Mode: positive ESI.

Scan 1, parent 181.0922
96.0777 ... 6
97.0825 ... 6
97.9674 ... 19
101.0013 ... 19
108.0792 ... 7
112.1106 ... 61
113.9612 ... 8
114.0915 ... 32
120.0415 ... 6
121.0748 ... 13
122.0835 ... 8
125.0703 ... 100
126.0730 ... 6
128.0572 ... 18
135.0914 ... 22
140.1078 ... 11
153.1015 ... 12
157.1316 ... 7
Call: Low-mass fragments fit 112.1106 C7H14N+. No formula scored well. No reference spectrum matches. Retention 3.3 min.

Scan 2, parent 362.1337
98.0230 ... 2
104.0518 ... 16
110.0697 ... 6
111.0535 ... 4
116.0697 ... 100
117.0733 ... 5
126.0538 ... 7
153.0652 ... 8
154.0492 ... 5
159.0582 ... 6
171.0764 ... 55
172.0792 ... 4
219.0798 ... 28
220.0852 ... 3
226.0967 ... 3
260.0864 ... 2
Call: [M+H]+ of C14H23N3O6S; a weak lead is Asp-Met-Pro, CSCCC(NC(=O)C(N)CC(=O)O)C(=O)N1CCCC1C(=O)O or something close to it. Class: Carboxylic acids and derivatives. Estimated probability 0.52. Retention 2.6 min.
Chance of each structure for C14H23N3O6S [M+H]+: Asp-Met-Pro, CSCCC(NC(=O)C(N)CC(=O)O)C(=O)N1CCCC1C(=O)O: 41%; Met-Asp-Pro, CSCCC(N)C(=O)NC(CC(=O)O)C(=O)N1CCCC1C(=O)O: 4%; not listed: 55%
Annotated peaks: 219.0798 = C8H15N2O3S+; 171.0764 = C7H11N2O3+; 159.0582 = C6H11N2OS+; 154.0492 = C7H8NO3+; 153.0652 = C7H9N2O2+; 126.0538 = C6H8NO2+; 116.0697 = C5H10NO2+; 110.0697 = C5H8N3+; 104.0518 = C4H10NS+

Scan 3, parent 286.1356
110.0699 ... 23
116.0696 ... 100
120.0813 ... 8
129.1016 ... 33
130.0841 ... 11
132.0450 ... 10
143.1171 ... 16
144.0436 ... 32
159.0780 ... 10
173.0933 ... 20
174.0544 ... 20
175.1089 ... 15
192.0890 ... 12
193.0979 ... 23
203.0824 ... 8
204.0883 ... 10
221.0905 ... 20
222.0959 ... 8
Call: Low-mass fragments fit 116.0696 C5H10NO2+. No formula scored well. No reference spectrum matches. Retention 2.4 min.

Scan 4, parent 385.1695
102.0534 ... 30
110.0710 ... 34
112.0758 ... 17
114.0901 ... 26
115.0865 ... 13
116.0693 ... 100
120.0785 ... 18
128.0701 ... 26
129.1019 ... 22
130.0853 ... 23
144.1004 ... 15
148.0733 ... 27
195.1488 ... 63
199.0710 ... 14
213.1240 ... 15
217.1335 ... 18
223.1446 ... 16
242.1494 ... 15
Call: Low-mass fragments fit 116.0693 C5H10NO2+, 115.0865 C5H11N2O+, 102.0534 C4H8NO2+. No formula scored well. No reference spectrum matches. Retention 3.5 min.

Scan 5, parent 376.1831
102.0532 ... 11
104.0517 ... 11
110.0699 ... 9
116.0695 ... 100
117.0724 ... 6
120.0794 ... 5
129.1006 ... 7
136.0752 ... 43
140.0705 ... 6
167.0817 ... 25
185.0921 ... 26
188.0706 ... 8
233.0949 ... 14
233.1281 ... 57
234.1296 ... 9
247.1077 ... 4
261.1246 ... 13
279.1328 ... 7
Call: Low-mass fragments fit 116.0695 C5H10NO2+, 102.0532 C4H8NO2+. Tentative formulas, best first: C19H26N3O5+, score 0.22. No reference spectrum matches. Retention 3.5 min.

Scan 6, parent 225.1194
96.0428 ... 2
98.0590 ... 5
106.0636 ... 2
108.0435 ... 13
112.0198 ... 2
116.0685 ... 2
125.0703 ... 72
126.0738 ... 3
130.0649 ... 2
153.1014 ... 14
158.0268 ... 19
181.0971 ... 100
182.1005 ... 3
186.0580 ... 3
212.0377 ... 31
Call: Ion formula C11H17N2O3+; adduct and structure open. This scan alone may not settle the call. Estimated probability 0.91. Retention 3.4 min.
Annotated peaks: 181.0971 = C9H13N2O2+; 153.1014 = C8H13N2O+; 125.0703 = C6H9N2O+; 108.0435 = C6H6NO+; 98.0590 = C5H8NO+

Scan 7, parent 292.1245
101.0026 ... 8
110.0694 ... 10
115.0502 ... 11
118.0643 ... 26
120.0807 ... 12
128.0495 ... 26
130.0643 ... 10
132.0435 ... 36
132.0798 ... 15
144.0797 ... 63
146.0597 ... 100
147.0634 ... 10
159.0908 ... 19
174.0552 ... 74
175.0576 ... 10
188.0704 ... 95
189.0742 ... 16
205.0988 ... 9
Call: Tentative formulas, best first: C14H18N3O4+, score 0.23. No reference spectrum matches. Retention 2.7 min.

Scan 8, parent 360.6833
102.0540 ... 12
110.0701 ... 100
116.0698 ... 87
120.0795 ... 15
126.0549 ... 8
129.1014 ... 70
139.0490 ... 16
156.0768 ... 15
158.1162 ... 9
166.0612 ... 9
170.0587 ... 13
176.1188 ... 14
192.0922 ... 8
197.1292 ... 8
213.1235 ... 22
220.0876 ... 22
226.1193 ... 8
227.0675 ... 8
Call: Low-mass fragments fit 116.0698 C5H10NO2+, 102.0540 C4H8NO2+. No formula scored well. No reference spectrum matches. Retention 3.3 min.

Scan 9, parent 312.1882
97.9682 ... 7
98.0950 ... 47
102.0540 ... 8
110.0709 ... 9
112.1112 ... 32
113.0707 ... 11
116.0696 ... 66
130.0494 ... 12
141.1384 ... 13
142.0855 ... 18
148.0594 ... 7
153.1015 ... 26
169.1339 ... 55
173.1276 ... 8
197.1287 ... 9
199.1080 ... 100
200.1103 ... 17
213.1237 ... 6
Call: Low-mass fragments fit 141.1384 C8H17N2+, 116.0696 C5H10NO2+, 112.1112 C7H14N+, 102.0540 C4H8NO2+, 98.0950 C6H12N+. Tentative formulas, best first: C15H26N3O4+, score 0.09. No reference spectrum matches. Retention 2.5 min.

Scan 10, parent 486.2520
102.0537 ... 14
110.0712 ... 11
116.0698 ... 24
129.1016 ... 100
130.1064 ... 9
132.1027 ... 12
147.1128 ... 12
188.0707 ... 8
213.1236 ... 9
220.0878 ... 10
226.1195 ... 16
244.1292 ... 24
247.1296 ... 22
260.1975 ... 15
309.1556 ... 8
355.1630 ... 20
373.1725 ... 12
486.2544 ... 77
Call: Likely formula C21H37N5O9 ([M+H-H2O]+, ion C21H36N5O8+). This scan alone may not settle the call. Estimated probability 0.73. Retention 2.5 min.
Annotated peaks: 486.2544 = C21H36N5O8+ (precursor); 188.0707 = C11H10NO2+; 147.1128 = C6H15N2O2+; 132.1027 = C6H14NO2+; 116.0698 = C5H10NO2+; 110.0712 = C5H8N3+; 102.0537 = C4H8NO2+

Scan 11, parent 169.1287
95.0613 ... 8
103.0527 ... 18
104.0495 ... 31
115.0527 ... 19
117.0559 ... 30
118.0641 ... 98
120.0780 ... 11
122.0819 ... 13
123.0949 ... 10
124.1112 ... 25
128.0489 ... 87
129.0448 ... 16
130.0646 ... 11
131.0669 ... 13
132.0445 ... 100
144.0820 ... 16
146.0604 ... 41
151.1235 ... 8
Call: No formula scored well. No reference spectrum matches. Retention 2.7 min.

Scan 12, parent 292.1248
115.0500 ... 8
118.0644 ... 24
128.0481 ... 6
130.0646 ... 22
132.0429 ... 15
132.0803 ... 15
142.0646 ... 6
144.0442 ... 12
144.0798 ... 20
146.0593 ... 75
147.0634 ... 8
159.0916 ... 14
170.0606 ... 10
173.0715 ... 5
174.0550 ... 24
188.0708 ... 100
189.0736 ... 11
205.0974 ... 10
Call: [M+H]+ of C14H17N3O4; a weak lead is NC(CO)C(=O)NC(Cc1c[nH]c2ccccc12)C(=O)O or something close to it. Class: Carboxylic acids and derivatives. This scan alone may not settle the call. Estimated probability 0.61. Retention 3.2 min.
Chance of each structure for C14H17N3O4 [M+H]+: NC(CO)C(=O)NC(Cc1c[nH]c2ccccc12)C(=O)O: 61%; not listed: 39%
Annotated peaks: 205.0974 = C11H13N2O2+; 188.0708 = C11H10NO2+; 174.0550 = C10H8NO2+; 173.0715 = C10H9N2O+; 170.0606 = C11H8NO+; 159.0916 = C10H11N2+; 146.0593 = C9H8NO+; 144.0798 = C10H10N+; 144.0442 = C9H6NO+; 142.0646 = C10H8N+; 132.0803 = C9H10N+; 132.0429 = C8H6NO+; 130.0646 = C9H8N+; 128.0481 = C9H6N+; 118.0644 = C8H8N+; 115.0500 = C4H7N2O2+

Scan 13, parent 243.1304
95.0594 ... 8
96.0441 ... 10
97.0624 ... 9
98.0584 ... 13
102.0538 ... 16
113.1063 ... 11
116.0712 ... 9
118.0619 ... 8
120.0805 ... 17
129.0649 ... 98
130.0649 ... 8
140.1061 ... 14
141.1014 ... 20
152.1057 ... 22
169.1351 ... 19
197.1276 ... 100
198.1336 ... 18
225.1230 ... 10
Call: Likely formula C11H18N2O4 ([M+H]+, ion C11H19N2O4+). This scan alone may not settle the call. Estimated probability 0.89. Retention 3.4 min.
Annotated peaks: 225.1230 = C11H17N2O3+; 197.1276 = C10H17N2O2+; 152.1057 = C9H14NO+; 141.1014 = C7H13N2O+; 140.1061 = C8H14NO+; 130.0649 = C9H8N+; 129.0649 = C5H9N2O2+; 120.0805 = C8H10N+; 116.0712 = C5H10NO2+; 113.1063 = C6H13N2+; 102.0538 = C4H8NO2+; 98.0584 = C5H8NO+; 97.0624 = C6H9O+; 96.0441 = C5H6NO+; 95.0594 = C5H7N2+

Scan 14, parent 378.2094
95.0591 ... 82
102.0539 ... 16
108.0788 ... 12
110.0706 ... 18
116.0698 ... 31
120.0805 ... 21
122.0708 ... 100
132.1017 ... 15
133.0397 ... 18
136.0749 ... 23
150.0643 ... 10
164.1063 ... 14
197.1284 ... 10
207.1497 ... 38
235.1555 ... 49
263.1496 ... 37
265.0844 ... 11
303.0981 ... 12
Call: Low-mass fragments fit 116.0698 C5H10NO2+, 102.0539 C4H8NO2+. No formula scored well. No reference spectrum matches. Retention 2.5 min.

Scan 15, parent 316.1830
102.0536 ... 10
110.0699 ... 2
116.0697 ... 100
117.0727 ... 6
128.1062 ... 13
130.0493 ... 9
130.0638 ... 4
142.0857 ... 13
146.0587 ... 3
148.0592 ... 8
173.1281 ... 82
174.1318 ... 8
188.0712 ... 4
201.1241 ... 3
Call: Likely formula C14H25N3O5 ([M+H]+, ion C14H26N3O5+). Class: Carboxylic acids and derivatives. Estimated probability 1.00. Retention 3.6 min.
Chance of each structure for C14H25N3O5 [M+H]+: Thr-Val-Pro, CC(C)C(NC(=O)C(N)C(C)O)C(=O)N1CCCC1C(=O)O: 13%; Ser-Ile-Pro, CCC(C)C(NC(=O)C(N)CO)C(=O)N1CCCC1C(=O)O: 8%; Ser-Leu-Pro, CC(C)CC(NC(=O)C(N)CO)C(=O)N1CCCC1C(=O)O: 4%; not listed: 75%
Annotated peaks: 188.0712 = C11H10NO2+; 173.1281 = C8H17N2O2+; 148.0592 = C5H10NO4+; 142.0857 = C7H12NO2+; 130.0493 = C5H8NO3+; 128.1062 = C7H14NO+; 116.0697 = C5H10NO2+; 102.0536 = C4H8NO2+

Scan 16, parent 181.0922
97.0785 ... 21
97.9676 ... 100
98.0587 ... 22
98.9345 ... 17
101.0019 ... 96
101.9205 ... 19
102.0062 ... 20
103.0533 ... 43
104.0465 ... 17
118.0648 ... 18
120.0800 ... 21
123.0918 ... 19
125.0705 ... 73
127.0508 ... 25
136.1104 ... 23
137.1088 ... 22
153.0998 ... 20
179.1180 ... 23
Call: No formula scored well. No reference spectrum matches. Retention 2.8 min.

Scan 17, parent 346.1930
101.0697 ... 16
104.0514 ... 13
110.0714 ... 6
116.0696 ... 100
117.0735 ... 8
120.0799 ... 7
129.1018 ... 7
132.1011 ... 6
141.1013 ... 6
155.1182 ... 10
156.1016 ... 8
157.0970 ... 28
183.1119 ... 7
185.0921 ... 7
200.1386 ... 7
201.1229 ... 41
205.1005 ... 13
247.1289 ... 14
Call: Low-mass fragments fit 116.0696 C5H10NO2+, 101.0697 C4H9N2O+. No formula scored well. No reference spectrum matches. Retention 3.5 min.

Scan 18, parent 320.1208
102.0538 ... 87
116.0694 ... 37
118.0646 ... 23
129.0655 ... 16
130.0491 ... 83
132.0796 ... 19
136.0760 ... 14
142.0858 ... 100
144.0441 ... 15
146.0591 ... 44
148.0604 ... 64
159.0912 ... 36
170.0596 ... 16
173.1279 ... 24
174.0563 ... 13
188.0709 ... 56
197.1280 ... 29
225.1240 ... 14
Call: Tentative composition C15H18N3O5+. Estimated probability 0.56. Retention 3.4 min.
Annotated peaks: 188.0709 = C11H10NO2+; 170.0596 = C11H8NO+; 159.0912 = C10H11N2+; 148.0604 = C5H10NO4+; 146.0591 = C9H8NO+; 144.0441 = C9H6NO+; 142.0858 = C7H12NO2+; 136.0760 = C8H10NO+; 132.0796 = C9H10N+; 130.0491 = C5H8NO3+; 129.0655 = C5H9N2O2+; 118.0646 = C8H8N+; 116.0694 = C5H10NO2+; 102.0538 = C4H8NO2+

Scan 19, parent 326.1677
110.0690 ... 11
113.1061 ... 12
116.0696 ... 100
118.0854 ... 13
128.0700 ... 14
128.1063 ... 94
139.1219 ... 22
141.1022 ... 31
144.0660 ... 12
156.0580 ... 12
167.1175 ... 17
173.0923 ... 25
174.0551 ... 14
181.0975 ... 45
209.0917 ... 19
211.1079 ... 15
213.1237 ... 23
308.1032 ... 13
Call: Low-mass fragments fit 118.0854 C5H12NO2+, 116.0696 C5H10NO2+, 113.1061 C6H13N2+. Tentative formulas, best first: C15H24N3O5+, score 0.16. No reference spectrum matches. Retention 3.4 min.

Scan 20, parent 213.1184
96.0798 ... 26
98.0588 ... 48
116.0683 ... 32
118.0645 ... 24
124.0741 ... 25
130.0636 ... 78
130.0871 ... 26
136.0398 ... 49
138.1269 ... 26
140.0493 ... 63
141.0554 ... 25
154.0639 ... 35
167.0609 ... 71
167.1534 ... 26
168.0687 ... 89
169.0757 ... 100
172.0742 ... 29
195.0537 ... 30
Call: Low-mass fragments fit 116.0683 C5H10NO2+. No formula scored well. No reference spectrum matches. Retention 3.4 min.

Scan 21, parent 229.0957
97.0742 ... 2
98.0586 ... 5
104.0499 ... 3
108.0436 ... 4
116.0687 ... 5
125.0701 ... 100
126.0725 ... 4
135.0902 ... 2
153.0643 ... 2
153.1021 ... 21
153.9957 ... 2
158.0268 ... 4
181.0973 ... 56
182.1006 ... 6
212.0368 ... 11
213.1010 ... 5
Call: [M+H]+ of C10H16N2O2S; a weak lead is cyclo(methionylpropyl), CSCCC1NC(=O)C2CCCN2C1=O or something close to it. Estimated probability 0.54. Retention 2.8 min.
Chance of each structure for C10H16N2O2S [M+H]+: cyclo(methionylpropyl), CSCCC1NC(=O)C2CCCN2C1=O: 54%; not listed: 46%
Annotated peaks: 181.0973 = C9H13N2O2+; 158.0268 = C6H8NO2S+; 153.1021 = C8H13N2O+; 125.0701 = C6H9N2O+; 116.0687 = C5H10NO2+; 98.0586 = C5H8NO+

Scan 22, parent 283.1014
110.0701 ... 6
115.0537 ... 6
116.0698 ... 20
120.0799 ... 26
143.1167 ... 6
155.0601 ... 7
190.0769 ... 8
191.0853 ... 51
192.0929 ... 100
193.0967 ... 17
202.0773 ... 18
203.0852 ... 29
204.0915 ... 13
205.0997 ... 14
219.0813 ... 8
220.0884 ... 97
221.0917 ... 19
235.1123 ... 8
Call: Ion formula C14H16N2NaO3+; adduct and structure open. This ion alone may not settle the call. Retention 2.4 min.

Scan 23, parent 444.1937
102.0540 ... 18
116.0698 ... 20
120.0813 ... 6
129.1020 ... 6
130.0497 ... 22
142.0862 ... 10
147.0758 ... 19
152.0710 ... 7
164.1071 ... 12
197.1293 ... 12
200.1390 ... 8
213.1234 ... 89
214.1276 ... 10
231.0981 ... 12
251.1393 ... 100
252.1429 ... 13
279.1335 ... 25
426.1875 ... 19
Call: Low-mass fragments fit 116.0698 C5H10NO2+, 102.0540 C4H8NO2+. Tentative formulas, best first: C19H30N3O9+, score 0.11. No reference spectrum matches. Retention 2.5 min.

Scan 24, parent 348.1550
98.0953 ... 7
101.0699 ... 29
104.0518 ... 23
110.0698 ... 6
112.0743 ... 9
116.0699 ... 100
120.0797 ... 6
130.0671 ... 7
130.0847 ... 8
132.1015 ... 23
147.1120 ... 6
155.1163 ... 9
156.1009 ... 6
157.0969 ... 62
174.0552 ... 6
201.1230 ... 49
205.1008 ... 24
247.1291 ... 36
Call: Likely formula C14H25N3O5S ([M+H]+, ion C14H26N3O5S+). Estimated probability 0.78. Retention 3.5 min.
Chance of each structure for C14H25N3O5S [M+H]+: Thr-Met-Pro, CSCCC(NC(=O)C(N)C(C)O)C(=O)N1CCCC1C(=O)O: 24%; not listed: 76%
Annotated peaks: 247.1291 = C10H19N2O5+; 205.1008 = C8H17N2O2S+; 201.1230 = C9H17N2O3+; 174.0552 = C10H8NO2+; 157.0969 = C7H13N2O2+; 156.1009 = C8H14NO2+; 155.1163 = C8H15N2O+; 147.1120 = C6H15N2O2+; 132.1015 = C6H14NO2+; 130.0847 = C6H12NO2+; 130.0671 = C6H12NS+; 120.0797 = C8H10N+; 116.0699 = C5H10NO2+; 112.0743 = C6H10NO+; 110.0698 = C5H8N3+; 104.0518 = C4H10NS+; 101.0699 = C4H9N2O+; 98.0953 = C6H12N+

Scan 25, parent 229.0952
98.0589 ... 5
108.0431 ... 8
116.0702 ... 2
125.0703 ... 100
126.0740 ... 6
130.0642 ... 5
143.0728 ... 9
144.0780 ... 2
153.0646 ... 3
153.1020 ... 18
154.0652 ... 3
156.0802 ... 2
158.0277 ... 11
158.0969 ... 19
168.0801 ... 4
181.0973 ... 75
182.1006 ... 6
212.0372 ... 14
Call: Tentative formulas, best first: C13H13N2O2+, score 0.65. If C13H13N2O2+: main product ions: 168.0801 C12H10N+, 158.0969 C11H12N+, 130.0642 C9H8N+, 125.0703 C6H9N2O+, 108.0431 C6H6NO+, 98.0589 C5H8NO+. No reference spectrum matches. Retention 3.4 min.

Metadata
Species: Photorhabdus or Xenorhabdus
Acquired on: impact
Study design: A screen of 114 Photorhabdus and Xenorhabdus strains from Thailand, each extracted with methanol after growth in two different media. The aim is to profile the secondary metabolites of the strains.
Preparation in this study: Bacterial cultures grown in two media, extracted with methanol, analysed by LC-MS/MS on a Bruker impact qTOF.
Extract: methanol
Material: bacterial culture extract
Method: Bruker impact qTOF LC-MS/MS
Project: PhotoXeno Thai screen
